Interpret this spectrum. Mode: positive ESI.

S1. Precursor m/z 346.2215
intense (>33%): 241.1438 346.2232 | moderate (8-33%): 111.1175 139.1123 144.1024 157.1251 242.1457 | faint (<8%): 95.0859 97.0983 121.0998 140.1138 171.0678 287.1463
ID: Formula candidates: C17H32NO6+ 0.56. Fragments with one fitting formula: 144.1024 C7H14NO2+, 139.1123 C9H15O+. tR 192 s.

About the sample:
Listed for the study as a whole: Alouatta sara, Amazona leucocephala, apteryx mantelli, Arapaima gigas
Mass spectrometer: maXis
Extract: methanol (100%)
Method: positive ESI, C18, maXis qTOF
Order: pelecaniformes
Material: gall bladder
Project: BileAcid - AnimalExtracts 88 positive
Keywords: bile acid, animal extract
